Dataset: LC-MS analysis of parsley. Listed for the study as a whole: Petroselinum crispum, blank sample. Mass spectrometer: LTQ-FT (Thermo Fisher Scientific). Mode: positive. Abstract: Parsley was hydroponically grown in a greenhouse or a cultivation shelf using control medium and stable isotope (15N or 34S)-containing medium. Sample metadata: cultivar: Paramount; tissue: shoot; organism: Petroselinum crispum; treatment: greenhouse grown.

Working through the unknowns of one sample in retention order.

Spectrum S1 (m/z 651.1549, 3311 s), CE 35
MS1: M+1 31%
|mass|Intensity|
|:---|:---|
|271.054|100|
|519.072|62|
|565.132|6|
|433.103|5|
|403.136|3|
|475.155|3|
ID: The ion is C29H31O17+. This scan alone may not settle the call.

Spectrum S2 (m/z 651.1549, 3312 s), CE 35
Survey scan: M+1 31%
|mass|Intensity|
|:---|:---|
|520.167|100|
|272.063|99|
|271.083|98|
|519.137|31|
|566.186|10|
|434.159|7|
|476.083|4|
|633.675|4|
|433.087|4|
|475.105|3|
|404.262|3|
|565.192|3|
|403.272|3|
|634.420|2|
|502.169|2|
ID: The ion is C29H31O17+. This scan alone may not settle the call.

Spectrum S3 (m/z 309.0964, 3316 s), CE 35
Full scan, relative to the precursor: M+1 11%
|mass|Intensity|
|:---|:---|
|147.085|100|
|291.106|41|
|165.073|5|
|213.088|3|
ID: The ion is C15H17O7+. This scan alone may not settle the call.

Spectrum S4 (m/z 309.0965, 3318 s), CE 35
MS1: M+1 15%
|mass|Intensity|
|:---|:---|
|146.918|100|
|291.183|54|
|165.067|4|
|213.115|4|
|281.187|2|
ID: The ion is C15H17O7+. This scan alone may not settle the call. Some main peaks are unassigned, so the spectrum may be mixed.

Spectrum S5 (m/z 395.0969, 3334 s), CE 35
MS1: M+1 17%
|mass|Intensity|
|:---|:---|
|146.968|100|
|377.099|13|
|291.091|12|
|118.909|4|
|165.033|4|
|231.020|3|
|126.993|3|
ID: The ion is C18H19O10+. This scan alone may not settle the call. Some main peaks are unassigned, so the spectrum may be mixed.

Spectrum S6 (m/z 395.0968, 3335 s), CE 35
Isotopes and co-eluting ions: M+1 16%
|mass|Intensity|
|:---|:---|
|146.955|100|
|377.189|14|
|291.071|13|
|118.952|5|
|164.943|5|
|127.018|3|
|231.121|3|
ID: The ion is C18H19O10+. This scan alone may not settle the call. Some main peaks are unassigned, so the spectrum may be mixed.

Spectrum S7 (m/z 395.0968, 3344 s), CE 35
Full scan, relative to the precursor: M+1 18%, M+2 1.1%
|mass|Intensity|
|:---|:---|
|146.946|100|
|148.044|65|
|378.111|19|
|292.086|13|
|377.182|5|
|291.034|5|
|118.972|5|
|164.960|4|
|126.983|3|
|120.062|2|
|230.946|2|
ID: The ion is C18H19O10+. This scan alone may not settle the call. Some main peaks are unassigned, so the spectrum may be mixed.

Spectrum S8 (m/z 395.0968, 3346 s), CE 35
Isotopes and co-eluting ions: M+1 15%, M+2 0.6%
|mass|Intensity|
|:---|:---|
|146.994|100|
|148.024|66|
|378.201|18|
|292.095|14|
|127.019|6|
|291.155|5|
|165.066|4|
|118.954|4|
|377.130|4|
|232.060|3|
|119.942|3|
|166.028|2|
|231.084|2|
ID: The ion is C18H19O10+. This scan alone may not settle the call.

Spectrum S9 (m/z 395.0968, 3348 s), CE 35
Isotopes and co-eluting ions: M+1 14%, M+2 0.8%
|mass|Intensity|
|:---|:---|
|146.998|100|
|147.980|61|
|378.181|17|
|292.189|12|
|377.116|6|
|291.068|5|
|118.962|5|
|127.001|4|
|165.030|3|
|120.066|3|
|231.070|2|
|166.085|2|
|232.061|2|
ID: The ion is C18H19O10+. This scan alone may not settle the call. Some main peaks are unassigned, so the spectrum may be mixed.

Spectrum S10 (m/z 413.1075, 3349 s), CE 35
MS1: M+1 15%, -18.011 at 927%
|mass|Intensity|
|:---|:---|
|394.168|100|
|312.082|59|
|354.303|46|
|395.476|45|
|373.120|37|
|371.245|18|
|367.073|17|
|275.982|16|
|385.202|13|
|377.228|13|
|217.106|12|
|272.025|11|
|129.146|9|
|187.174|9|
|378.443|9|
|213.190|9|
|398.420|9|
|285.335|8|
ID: Best ion formula, uncertain: C18H21O11+. Another ion of the same compound would help confirm this. Some main peaks are unassigned, so the spectrum may be mixed.

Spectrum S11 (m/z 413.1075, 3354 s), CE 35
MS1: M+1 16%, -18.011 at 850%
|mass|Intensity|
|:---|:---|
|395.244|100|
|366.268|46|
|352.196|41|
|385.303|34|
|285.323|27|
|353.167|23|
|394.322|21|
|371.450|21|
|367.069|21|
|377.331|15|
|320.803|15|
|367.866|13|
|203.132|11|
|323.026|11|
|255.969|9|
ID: Best ion formula, uncertain: C18H21O11+. Another ion of the same compound would help confirm this. Some main peaks are unassigned, so the spectrum may be mixed.

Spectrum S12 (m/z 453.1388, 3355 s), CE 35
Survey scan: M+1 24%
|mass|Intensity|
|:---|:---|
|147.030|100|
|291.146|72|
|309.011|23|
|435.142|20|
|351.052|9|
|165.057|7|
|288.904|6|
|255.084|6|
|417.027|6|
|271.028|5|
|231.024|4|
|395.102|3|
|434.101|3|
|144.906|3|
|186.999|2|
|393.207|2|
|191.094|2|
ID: The ion is C21H25O11+. This scan alone may not settle the call.

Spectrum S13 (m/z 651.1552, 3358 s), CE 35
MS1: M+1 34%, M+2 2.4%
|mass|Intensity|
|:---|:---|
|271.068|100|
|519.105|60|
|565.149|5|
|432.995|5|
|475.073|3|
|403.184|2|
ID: Tentative formulas, best first: C37H26F3N2O4S+ (92% of fragment height). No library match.

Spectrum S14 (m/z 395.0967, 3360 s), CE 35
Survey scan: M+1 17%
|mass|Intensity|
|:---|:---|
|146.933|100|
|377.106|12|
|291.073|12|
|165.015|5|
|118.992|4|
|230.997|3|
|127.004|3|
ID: The ion is C18H19O10+. This scan alone may not settle the call. Some main peaks are unassigned, so the spectrum may be mixed.

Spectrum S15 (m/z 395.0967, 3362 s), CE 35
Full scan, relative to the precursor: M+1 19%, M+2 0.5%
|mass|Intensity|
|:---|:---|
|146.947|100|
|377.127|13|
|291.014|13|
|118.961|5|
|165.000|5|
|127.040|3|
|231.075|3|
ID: The ion is C18H19O10+. This scan alone may not settle the call. Some main peaks are unassigned, so the spectrum may be mixed.

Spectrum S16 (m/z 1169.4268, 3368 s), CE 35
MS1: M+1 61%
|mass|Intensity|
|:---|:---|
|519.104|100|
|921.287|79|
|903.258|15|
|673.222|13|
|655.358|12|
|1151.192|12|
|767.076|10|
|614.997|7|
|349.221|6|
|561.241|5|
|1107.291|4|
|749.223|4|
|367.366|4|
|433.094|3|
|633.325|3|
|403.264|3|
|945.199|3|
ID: Best ion formula, uncertain: C54H73O28+.
Peak formulas, by exact mass: 349.221 C17H33O7+ | 673.222 C26H41O20+ | 767.076 C27H27O26+ | 921.287 C39H53O25+

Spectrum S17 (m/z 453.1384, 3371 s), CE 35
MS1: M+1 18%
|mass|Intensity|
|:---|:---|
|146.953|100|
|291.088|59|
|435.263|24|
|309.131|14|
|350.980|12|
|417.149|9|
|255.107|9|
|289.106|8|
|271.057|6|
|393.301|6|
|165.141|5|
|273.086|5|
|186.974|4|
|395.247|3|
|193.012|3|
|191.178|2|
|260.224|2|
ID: The ion is C21H25O11+. This scan alone may not settle the call. Some main peaks are unassigned, so the spectrum may be mixed.

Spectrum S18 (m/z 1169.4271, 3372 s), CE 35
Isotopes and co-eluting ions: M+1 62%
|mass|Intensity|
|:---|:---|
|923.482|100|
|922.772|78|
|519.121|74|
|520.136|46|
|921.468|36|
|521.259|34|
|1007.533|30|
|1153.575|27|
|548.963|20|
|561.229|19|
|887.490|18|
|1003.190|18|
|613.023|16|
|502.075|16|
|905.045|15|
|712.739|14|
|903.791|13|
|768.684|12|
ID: Best ion formula, uncertain: C54H73O28+. Some main peaks are unassigned, so the spectrum may be mixed.

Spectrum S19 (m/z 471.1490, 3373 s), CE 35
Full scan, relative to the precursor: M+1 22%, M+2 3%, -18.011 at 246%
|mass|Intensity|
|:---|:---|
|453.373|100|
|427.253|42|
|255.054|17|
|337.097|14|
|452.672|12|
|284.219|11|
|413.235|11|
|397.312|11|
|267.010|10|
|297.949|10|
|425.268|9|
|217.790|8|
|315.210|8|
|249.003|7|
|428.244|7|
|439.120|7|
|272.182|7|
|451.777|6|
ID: Best ion formula, uncertain: C21H27O12+. Another ion of the same compound would help confirm this. Some main peaks are unassigned, so the spectrum may be mixed.

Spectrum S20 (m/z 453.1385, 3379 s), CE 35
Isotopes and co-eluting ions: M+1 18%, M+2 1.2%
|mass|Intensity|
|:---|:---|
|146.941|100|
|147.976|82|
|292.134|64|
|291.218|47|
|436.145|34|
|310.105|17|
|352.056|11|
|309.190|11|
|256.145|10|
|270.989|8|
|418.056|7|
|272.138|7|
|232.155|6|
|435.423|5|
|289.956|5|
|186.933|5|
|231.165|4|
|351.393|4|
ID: The ion is C21H25O11+. This scan alone may not settle the call. Some main peaks are unassigned, so the spectrum may be mixed.

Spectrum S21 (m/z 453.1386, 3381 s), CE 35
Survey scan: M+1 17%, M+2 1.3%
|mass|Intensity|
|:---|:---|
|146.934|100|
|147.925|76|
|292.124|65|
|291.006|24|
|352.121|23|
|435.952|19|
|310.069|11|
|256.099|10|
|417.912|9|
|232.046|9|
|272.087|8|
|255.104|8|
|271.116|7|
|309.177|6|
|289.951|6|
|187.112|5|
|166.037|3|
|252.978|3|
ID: Best ion formula, uncertain: C21H25O11+. This scan alone may not settle the call. Some main peaks are unassigned, so the spectrum may be mixed.

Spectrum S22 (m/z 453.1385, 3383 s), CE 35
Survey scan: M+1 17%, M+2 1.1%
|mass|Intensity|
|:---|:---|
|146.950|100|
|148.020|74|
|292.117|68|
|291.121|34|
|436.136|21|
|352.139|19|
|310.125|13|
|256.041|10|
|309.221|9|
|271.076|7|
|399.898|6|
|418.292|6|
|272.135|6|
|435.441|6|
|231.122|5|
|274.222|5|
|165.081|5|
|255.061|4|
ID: Best ion formula, uncertain: C21H25O11+. This scan alone may not settle the call.

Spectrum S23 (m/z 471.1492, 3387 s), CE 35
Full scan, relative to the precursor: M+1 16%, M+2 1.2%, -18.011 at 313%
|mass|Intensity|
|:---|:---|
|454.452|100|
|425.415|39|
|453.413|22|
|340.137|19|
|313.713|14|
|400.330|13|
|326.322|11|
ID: Best ion formula, uncertain: C21H27O12+. Another ion of the same compound would help confirm this. Some main peaks are unassigned, so the spectrum may be mixed.

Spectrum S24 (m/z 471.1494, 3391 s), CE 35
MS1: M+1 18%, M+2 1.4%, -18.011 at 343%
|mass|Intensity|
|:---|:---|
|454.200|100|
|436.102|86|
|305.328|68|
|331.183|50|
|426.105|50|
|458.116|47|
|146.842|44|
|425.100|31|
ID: Best ion formula, uncertain: C21H27O12+. Another ion of the same compound would help confirm this. Some main peaks are unassigned, so the spectrum may be mixed.

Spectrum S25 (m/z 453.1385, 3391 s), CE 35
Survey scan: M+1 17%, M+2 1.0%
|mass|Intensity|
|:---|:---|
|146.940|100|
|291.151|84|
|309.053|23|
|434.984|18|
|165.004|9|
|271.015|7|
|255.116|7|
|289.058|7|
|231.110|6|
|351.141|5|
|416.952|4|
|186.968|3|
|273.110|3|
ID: Best ion formula, uncertain: C21H25O11+. This scan alone may not settle the call. Some main peaks are unassigned, so the spectrum may be mixed.
